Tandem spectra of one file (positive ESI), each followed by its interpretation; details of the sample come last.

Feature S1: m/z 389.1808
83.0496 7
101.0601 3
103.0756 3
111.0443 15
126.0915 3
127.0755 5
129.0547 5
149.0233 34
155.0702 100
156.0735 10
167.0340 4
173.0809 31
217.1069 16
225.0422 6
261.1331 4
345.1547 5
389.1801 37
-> Tentatively 1,4,7,14,17-pentaoxacyclotricosane-8,13,18,23-tetrone, O=C1CCCCC(=O)OCCOC(=O)CCCCC(=O)OCCOCCO1 (C18H28O9, [M+H]+). It comes off at 511 s.
Candidates for C18H28O9 [M+H]+, with the chance of each: 1,4,7,14,17-pentaoxacyclotricosane-8,13,18,23-tetrone, O=C1CCCCC(=O)OCCOC(=O)CCCCC(=O)OCCOCCO1: 65%; none of these: 35%
Assigned peaks: m/z 83.0496 C5H7O+; m/z 111.0443 C6H7O2+; m/z 127.0755 C7H11O2+; m/z 129.0547 C6H9O3+; m/z 149.0233 C8H5O3+; m/z 217.1069 C10H17O5+; m/z 261.1331 C12H21O6+; m/z 345.1547 C16H25O8+ loss of C2H4O; m/z 389.1801 C18H29O9+ precursor

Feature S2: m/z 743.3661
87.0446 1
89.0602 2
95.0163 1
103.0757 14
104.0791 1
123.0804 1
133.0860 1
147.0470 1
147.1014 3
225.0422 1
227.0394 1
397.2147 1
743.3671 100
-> Fragments with one fitting formula: 89.0602 C4H9O2+, 87.0446 C4H7O2+. Formula candidates: C37H59O13S+ 0.16. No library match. It comes off at 512 s.

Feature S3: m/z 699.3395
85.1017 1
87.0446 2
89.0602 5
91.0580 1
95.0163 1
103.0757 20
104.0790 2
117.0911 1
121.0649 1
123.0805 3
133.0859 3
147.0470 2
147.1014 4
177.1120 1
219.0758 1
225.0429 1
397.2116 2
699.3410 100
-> Fragments with one fitting formula: 89.0602 C4H9O2+, 87.0446 C4H7O2+. Often a marker: 89.0602 (polyethylene glycol unit); isomers are possible. No formula scored well. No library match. It comes off at 515 s.

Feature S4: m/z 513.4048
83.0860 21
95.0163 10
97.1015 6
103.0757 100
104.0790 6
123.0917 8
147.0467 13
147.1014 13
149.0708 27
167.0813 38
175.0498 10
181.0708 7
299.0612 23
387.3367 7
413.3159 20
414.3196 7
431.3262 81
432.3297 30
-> Best ion formula, uncertain: C32H53N2O3+. It comes off at 516 s.
Assigned peaks: m/z 83.0860 C6H11+; m/z 97.1015 C7H13+; m/z 103.0757 C5H11O2+; m/z 123.0917 C7H11N2+; m/z 147.1014 C7H15O3+; m/z 149.0708 C8H9N2O+; m/z 167.0813 C8H11N2O2+; m/z 175.0498 C9H7N2O2+; m/z 387.3367 C25H43N2O+; m/z 413.3159 C26H41N2O2+; m/z 431.3262 C26H43N2O3+ loss of C6H10

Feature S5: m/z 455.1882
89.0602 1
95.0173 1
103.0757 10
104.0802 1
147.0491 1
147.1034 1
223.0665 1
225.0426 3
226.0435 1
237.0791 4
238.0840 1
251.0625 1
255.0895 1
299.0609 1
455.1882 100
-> Tentatively 1,4,7,14,17,20-hexaoxacyclohexacosane-8,13,21,26-tetrone, O=C1CCCCC(=O)OCCOCCOC(=O)CCCCC(=O)OCCOCCO1 (C20H32O10, [M+Na]+). Likely class: Carboxylic acids and derivatives. Another ion of the same compound would help confirm this. It comes off at 518 s.
Assigned peaks: m/z 89.0602 C4H9O2+; m/z 103.0757 C5H11O2+; m/z 147.1034 C7H15O3+; m/z 255.0895 C12H15O6+; m/z 455.1882 C20H32NaO10+ precursor

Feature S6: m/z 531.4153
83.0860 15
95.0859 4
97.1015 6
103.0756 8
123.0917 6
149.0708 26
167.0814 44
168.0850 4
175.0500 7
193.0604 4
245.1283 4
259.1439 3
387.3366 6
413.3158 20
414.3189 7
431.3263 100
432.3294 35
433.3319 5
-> C32H55N2O4+; most likely C32H54N2O4 as [M+H]+. No structure assigned. It comes off at 518 s.
Assigned peaks: m/z 83.0860 C6H11+; m/z 97.1015 C7H13+; m/z 103.0756 C5H11O2+; m/z 123.0917 C7H11N2+; m/z 149.0708 C8H9N2O+; m/z 167.0814 C8H11N2O2+; m/z 175.0500 C9H7N2O2+; m/z 245.1283 C14H17N2O2+; m/z 387.3366 C25H43N2O+; m/z 413.3158 C26H41N2O2+; m/z 431.3263 C26H43N2O3+

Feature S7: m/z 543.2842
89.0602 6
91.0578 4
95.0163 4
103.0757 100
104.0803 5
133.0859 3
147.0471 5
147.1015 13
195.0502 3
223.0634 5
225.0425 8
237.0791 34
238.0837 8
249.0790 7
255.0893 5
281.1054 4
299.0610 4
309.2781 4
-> Best ion formula, uncertain: C29H45NaO6P+. Another ion of the same compound would help confirm this. It comes off at 518 s.
Assigned peaks: m/z 103.0757 C5H11O2+; m/z 147.1015 C7H15O3+

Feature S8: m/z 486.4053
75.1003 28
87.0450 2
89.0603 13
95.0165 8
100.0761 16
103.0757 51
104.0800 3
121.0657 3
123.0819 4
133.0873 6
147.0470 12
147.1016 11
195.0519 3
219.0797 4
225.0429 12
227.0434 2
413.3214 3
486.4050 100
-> Fragments with one fitting formula: 123.0819 C8H11O+, 89.0603 C4H9O2+. Often a marker: 89.0603 (polyethylene glycol unit); isomers are possible. No formula scored well. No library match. It comes off at 520 s.

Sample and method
Species: Homo sapiens
Instrument: Q Exactive
Study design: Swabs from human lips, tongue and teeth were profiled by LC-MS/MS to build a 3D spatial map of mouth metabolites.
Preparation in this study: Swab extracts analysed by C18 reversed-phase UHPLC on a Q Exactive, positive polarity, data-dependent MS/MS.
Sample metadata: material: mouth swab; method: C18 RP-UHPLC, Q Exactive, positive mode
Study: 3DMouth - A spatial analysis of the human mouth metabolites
Tags: Human, Swab, Mouth, Teeth
